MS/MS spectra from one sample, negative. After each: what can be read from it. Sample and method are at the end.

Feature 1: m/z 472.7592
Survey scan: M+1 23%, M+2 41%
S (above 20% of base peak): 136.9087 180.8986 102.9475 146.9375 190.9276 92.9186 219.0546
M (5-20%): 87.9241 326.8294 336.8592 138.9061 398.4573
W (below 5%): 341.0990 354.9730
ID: Reads as inorganic or metal-containing ion. Confidence 0.80. Elutes at 38 s. Collision energy 40.

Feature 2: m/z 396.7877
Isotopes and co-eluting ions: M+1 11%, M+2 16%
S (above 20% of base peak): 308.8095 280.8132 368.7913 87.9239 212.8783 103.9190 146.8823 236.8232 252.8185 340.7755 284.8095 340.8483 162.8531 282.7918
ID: Reads as inorganic or metal-containing ion. Confidence 0.80. Elutes at 38 s. Collision energy 40.

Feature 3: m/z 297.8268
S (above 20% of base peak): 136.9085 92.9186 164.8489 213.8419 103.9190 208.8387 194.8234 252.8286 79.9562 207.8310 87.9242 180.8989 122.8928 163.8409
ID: Reads as inorganic or metal-containing ion. Confidence 0.80. Elutes at 38 s. Collision energy 40.

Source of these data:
Species: Edwardsiella tarda
Acquired on: Agilent 6470A
Material: Bacterial cells
Time: 5 h
Medium: M9 minimal medium
Strain: ATCC 15947
Treatment: control (no arginine)
This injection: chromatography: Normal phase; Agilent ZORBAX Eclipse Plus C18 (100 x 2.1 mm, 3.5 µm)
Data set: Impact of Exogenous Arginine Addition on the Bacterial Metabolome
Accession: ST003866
